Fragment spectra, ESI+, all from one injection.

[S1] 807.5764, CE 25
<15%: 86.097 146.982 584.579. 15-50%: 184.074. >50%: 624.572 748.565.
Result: Probably PC 38:6, C46H80NO8P, as [M+H]+. The selected precursor is its M+1 isotope peak. The spectrum may be mixed. Retention 11.3 min.

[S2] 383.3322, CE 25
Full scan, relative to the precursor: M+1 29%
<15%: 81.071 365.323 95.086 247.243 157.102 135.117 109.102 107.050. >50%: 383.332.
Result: Tentatively 3,5-cholestadien-7-one, CC(C)CCCC(C)C1CCC2C3C(=O)C=C4C=CCCC4(C)C3CCC12C (C27H42O, [M+H]+). Likely class: Steroids and steroid derivatives. Retention 11.7 min.
Peak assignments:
  m/z 81.071 C6H9+
  m/z 95.086 C7H11+
  m/z 107.050 C7H7O+
  m/z 109.102 C8H13+
  m/z 135.117 C10H15+
  m/z 157.102 C12H13+
  m/z 247.243 C18H31+ (loss of C9H12O)
  m/z 365.323 C27H41+ (loss of H2O)
  m/z 383.332 C27H43O+ (precursor)
Structure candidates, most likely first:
  3,5-cholestadien-7-one, CC(C)CCCC(C)C1CCC2C3C(=O)C=C4C=CCCC4(C)C3CCC12C as [M+H]+: 0.51
  CC(C)CCCC(C)C1CCC2C3=CC=C4CC(=O)CCC4(C)C3CCC21C as [M+H]+: 0.13
  7-Oxocholesterol, CC(C)CCCC(C)C1CCC2C3C(=O)C=C4CC(O)CCC4(C)C3CCC12C as [M+H-H2O]+: 0.04
  CC(C)CCCC(C)C1CCC2C3C(C=O)=C4C=CCCC4(C)C3CCC12C as [M+H]+: 0.04
  not listed: 0.28

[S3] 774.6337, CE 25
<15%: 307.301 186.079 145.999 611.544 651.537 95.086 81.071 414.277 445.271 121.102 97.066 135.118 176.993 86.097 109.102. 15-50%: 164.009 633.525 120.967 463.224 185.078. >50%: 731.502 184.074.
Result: Best ion formula, uncertain: C44H87NO7P+. The selected precursor is its M+2 isotope peak. The spectrum may be mixed. Retention 11.2 min.

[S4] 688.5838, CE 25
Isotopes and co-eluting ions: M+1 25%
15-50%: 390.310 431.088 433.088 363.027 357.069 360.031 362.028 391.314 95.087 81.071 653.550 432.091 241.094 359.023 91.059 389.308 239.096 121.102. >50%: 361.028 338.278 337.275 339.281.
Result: Mass differences fit H2O + NH3 to 653.550. Fragments with one fitting formula: 121.102 C9H13+, 95.087 C7H11+, 81.071 C6H9+. Retention 11.3 min.

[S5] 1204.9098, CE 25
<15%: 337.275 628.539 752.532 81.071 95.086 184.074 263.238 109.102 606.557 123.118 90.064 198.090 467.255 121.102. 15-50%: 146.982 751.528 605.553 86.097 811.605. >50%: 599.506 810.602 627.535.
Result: Fragments with one fitting formula: 95.086 C7H11+, 86.097 C5H12N+, 81.071 C6H9+. The spectrum may be mixed. Retention 11.4 min.

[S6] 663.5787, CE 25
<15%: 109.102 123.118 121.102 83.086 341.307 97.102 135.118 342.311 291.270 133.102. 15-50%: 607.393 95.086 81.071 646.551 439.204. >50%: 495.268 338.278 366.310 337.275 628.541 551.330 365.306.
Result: Best ion formula, uncertain: C41H76NO5+. The selected precursor is its M+1 isotope peak. Retention 11.7 min.

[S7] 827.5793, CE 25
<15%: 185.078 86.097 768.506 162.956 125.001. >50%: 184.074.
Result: Best ion formula, uncertain: C47H82NNaO7P+. The selected precursor is its M+1 isotope peak. The spectrum may be mixed. Retention 11.3 min.

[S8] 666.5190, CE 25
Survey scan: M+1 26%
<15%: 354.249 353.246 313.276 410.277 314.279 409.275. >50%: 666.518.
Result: Best ion formula, uncertain: C41H70NaO5+. The selected precursor is its M+1 isotope peak. Retention 11.7 min.

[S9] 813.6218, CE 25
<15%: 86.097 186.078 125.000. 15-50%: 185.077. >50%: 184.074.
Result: [M+H]+ of PC 38:3, C46H86NO8P. The selected precursor is its M+1 isotope peak. The spectrum may be mixed. Retention 11.5 min.

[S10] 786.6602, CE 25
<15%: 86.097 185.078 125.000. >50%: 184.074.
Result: Probably SM 40:2;O2, C45H89N2O6P, as [M+H]+. The selected precursor is its M+1 isotope peak. The spectrum may be mixed. Retention 11.7 min.

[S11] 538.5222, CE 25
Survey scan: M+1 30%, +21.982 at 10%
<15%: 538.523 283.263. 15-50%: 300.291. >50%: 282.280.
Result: The ion is C34H68NO3+. Retention 11.6 min.

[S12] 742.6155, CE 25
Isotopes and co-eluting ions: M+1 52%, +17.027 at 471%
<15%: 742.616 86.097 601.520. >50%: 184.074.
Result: Best ion formula, uncertain: C43H85NO6P+. Another ion of the same compound would help confirm this. Retention 11.3 min.
Peak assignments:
  m/z 184.074 C5H15NO4P+
  m/z 742.616 C43H85NO6P+ (precursor)

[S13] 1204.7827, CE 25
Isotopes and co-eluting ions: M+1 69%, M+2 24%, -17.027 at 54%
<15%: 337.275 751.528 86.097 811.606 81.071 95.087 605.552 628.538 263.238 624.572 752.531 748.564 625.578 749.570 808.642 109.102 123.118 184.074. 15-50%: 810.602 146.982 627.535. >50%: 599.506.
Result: Best ion formula, uncertain: C63H116NO16P2+. Another ion of the same compound would help confirm this. Some main peaks are unassigned, so the spectrum may be mixed. Retention 11.3 min.

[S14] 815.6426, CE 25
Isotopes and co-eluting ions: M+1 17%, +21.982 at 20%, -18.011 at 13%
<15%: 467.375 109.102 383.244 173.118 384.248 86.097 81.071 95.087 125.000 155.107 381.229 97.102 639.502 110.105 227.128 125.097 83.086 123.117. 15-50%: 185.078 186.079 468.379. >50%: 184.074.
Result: Best ion formula, uncertain: C47H89N2NaO5P+. Another ion of the same compound would help confirm this. Retention 11.1 min.
Peak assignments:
  m/z 81.071 C6H9+
  m/z 86.097 C5H12N+
  m/z 109.102 C8H13+

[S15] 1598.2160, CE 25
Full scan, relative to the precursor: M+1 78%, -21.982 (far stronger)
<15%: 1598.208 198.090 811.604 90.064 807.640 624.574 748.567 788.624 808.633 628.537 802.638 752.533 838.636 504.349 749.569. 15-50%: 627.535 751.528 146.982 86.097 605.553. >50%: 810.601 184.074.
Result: Best ion formula, uncertain: C88H172N2NaO16P2+. Another ion of the same compound would help confirm this. Some main peaks are unassigned, so the spectrum may be mixed. Retention 11.3 min.

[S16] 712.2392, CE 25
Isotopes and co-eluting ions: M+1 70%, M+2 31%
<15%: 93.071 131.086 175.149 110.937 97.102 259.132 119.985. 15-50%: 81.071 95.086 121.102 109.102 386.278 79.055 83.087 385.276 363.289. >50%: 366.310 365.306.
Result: Fragments with one fitting formula: 131.086 C10H11+, 121.102 C9H13+, 109.102 C8H13+, 97.102 C7H13+, 95.086 C7H11+, 93.071 C7H9+, 83.087 C6H11+, 81.071 C6H9+, 79.055 C6H7+. Retention 11.2 min.

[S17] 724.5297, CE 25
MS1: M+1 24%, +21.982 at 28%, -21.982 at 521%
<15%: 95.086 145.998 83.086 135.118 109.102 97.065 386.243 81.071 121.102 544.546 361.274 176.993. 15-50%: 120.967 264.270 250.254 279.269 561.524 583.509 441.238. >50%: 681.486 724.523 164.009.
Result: Fragments with one fitting formula: 135.118 C10H15+, 121.102 C9H13+, 109.102 C8H13+, 95.086 C7H11+, 83.086 C6H11+, 81.071 C6H9+. Retention 11.2 min.

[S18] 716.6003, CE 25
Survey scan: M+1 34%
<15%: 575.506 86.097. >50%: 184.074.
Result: Probably PC O-33:0, C41H84NO7P, as [M+H-H2O]+. Retention 11.2 min.
Peak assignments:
  m/z 184.074 C5H15NO4P+

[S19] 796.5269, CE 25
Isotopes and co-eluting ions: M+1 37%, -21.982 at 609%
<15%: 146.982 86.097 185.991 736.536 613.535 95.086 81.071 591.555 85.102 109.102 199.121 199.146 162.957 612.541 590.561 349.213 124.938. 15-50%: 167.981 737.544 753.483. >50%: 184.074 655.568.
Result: Fragments with one fitting formula: 95.086 C7H11+, 86.097 C5H12N+. Retention 11.2 min.

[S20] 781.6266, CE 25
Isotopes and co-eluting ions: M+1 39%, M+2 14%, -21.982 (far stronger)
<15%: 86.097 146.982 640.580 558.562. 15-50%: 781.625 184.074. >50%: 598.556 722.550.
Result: Ion C43H87N2NaO6P+, likely [M+Na]+ of C43H87N2O6P; structure open. Retention 11.4 min.
Peak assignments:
  m/z 86.097 C5H12N+
  m/z 146.982 C2H5NaO4P+
  m/z 598.556 C38H73NNaO2+ (loss of C5H14NO4P)
  m/z 722.550 C40H78NNaO6P+ (loss of C3H9N)
  m/z 781.625 C43H87N2NaO6P+ (precursor)

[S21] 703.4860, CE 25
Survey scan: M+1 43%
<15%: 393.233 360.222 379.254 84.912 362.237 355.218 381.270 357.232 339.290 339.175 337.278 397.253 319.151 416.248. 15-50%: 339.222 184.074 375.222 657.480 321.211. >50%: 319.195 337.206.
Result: Formula candidates: C40H68N2O6P+ 0.21. Retention 11.7 min.

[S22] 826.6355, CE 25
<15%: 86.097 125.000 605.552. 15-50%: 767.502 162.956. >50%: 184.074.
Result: Ion C47H89NO8P+, likely [M+H]+ of C47H88NO8P; structure open. The spectrum may be mixed. Retention 11.4 min.
Peak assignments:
  m/z 86.097 C5H12N+
  m/z 184.074 C5H15NO4P+

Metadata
MS platform: Thermo Q Exactive Plus Orbitrap
Method: positive mode, reversed phase C18
Run type: pooled QC
Run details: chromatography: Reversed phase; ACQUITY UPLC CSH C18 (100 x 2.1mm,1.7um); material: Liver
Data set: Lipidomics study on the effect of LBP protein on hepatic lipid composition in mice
